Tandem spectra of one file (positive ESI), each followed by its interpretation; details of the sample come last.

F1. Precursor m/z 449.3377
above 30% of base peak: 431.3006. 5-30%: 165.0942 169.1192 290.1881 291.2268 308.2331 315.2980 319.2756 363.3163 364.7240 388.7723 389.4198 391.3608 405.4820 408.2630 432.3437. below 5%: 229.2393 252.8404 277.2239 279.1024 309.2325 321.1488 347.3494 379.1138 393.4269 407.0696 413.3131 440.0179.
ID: Best ion formula, uncertain: C26H45N2O4+. This scan alone may not settle the call. Elutes at 11.3 min.

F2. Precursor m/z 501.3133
above 30% of base peak: 389.1886 [C22H30O4P+] 445.2514 [C26H38O4P+]. 5-30%: 333.1259 [C18H22O4P+] 501.3159 [C30H46O4P+ (precursor)].
ID: Likely formula C30H45O4P ([M+H]+, ion C30H46O4P+). Elutes at 11.3 min.
Chance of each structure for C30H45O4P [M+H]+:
  0.22 CC1c2cc(C(C)(C)C)cc(C(C)(C)C)c2OP(=O)(O)Oc2c1cc(C(C)(C)C)cc2C(C)(C)C
  0.06 Cc1c(C(C)(C)C)cc(C(C)(C)C)c2c1-c1c(C)c(C(C)(C)C)cc(C(C)(C)C)c1OP(=O)(O)O2
  0.04 CC(C)(C)c1cc2c(c(C(C)(C)C)c1)OP(=O)(O)Oc1c(cc(C(C)(C)C)cc1C(C)(C)C)CC2
  0.68 something else

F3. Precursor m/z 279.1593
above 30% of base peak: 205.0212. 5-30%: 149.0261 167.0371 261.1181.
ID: The ion is C16H23O4+. This scan alone may not settle the call. Some main peaks are unassigned, so the spectrum may be mixed. Elutes at 11.4 min.

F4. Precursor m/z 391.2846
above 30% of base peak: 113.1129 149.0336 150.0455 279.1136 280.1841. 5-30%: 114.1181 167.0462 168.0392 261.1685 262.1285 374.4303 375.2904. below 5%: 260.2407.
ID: Best ion formula, uncertain: C24H39O4+. This scan alone may not settle the call. Some main peaks are unassigned, so the spectrum may be mixed. Elutes at 11.5 min.

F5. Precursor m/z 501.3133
above 30% of base peak: 389.1884 [C22H30O4P+] 445.2511 [C26H38O4P+]. 5-30%: 333.1258 [C18H22O4P+] 501.3203.
ID: Likely formula C30H45O4P ([M+H]+, ion C30H46O4P+). Elutes at 11.5 min.
Chance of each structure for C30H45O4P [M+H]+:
  0.22 CC1c2cc(C(C)(C)C)cc(C(C)(C)C)c2OP(=O)(O)Oc2c1cc(C(C)(C)C)cc2C(C)(C)C
  0.06 Cc1c(C(C)(C)C)cc(C(C)(C)C)c2c1-c1c(C)c(C(C)(C)C)cc(C(C)(C)C)c1OP(=O)(O)O2
  0.04 CC(C)(C)c1cc2c(c(C(C)(C)C)c1)OP(=O)(O)Oc1c(cc(C(C)(C)C)cc1C(C)(C)C)CC2
  0.68 something else

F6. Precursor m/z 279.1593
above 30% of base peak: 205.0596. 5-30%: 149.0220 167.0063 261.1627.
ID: The ion is C16H23O4+. This scan alone may not settle the call. Some main peaks are unassigned, so the spectrum may be mixed. Elutes at 11.5 min.

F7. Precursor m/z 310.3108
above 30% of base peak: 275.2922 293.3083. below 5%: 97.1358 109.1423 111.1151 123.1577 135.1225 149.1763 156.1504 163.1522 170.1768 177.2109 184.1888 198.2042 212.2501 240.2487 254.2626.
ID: Best ion formula, uncertain: C20H40NO+. Elutes at 11.6 min.

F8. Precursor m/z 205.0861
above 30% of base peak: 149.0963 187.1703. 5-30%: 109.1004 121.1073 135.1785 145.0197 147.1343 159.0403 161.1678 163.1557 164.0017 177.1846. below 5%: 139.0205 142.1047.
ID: Best ion formula, uncertain: C12H13O3+. Some main peaks are unassigned, so the spectrum may be mixed. Elutes at 11.6 min.

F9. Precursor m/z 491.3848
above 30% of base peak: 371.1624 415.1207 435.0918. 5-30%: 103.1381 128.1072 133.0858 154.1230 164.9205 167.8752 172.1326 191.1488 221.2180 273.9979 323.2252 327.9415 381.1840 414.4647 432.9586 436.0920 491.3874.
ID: Small ions: 154.1230 C9H16NO+, 133.0858 C6H13O3+, 128.1072 C7H14NO+. Possible markers: 133.0858 (polyethylene glycol unit). Elutes at 11.7 min.

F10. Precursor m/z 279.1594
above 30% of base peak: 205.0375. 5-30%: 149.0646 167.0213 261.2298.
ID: The ion is C16H23O4+. This scan alone may not settle the call. Some main peaks are unassigned, so the spectrum may be mixed. Elutes at 11.7 min.

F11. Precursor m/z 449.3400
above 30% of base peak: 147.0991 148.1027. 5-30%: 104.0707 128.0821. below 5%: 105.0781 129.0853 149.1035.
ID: Small ions: 128.0821 C5H10N3O+, 104.0707 C4H10NO2+. Elutes at 11.7 min.

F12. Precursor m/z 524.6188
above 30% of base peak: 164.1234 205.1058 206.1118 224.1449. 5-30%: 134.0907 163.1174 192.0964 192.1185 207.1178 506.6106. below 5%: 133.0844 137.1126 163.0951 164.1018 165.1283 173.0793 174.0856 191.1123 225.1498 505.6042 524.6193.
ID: Reads as inorganic or metal-containing ion. This scan alone may not settle the call. Elutes at 11.8 min.

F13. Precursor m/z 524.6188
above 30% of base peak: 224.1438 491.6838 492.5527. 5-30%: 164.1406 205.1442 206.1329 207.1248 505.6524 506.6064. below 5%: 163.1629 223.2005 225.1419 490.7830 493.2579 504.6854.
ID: Reads as inorganic or metal-containing ion. This scan alone may not settle the call. Elutes at 11.8 min.

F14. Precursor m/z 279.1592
above 30% of base peak: 149.0236 [C8H5O3+]. 5-30%: 279.1583 [C16H23O4+ (precursor)].
ID: Tentatively Dibutyl phthalate, CCCCOC(=O)c1ccccc1C(=O)OCCCC or a related isomer (C16H22O4, [M+H]+). Elutes at 11.8 min.
Chance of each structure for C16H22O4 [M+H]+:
  0.36 Dibutyl phthalate, CCCCOC(=O)c1ccccc1C(=O)OCCCC
  0.05 Diisobutyl phthalate, CC(C)COC(=O)c1ccccc1C(=O)OCC(C)C
  0.05 Octyl hydrogen phthalate, CCCCCCCCOC(=O)c1ccccc1C(=O)O
  0.54 something else

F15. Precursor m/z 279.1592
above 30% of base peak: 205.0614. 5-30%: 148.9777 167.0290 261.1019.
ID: The ion is C16H23O4+. This scan alone may not settle the call. Some main peaks are unassigned, so the spectrum may be mixed. Elutes at 11.8 min.

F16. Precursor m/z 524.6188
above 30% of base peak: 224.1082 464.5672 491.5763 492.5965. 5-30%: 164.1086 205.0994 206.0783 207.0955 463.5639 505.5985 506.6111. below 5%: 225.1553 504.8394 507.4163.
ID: Reads as inorganic or metal-containing ion. This scan alone may not settle the call. Elutes at 11.9 min.

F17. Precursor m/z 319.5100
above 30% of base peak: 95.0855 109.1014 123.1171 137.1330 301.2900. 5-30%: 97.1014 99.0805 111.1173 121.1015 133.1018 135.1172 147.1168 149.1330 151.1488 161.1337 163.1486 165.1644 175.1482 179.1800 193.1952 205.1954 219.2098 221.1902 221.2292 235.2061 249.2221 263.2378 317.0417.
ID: Small ions: 111.1173 C8H15+, 109.1014 C8H13+, 99.0805 C6H11O+, 97.1014 C7H13+, 95.0855 C7H11+. Elutes at 12.0 min.

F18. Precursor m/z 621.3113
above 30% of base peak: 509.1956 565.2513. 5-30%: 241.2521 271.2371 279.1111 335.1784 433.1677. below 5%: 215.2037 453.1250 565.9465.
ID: The ion is C33H51O7P2+. This scan alone may not settle the call. Elutes at 12.0 min.

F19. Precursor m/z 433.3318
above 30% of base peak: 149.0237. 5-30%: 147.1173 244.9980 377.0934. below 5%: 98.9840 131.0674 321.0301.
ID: Ranked ion formulas (unconfirmed): C27H45O4+ (41% of fragment height). The first would be C27H44O4 as [M+H]+. Assuming C27H45O4+: fragment formulas: 149.0237 C8H5O3+, 147.1173 C11H15+. Elutes at 12.0 min.

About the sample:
Mass spectrometer: LTQ Velos ETD
Method: lipidomics LC-MS/MS positive mode
Run type: pooled QC
Dataset: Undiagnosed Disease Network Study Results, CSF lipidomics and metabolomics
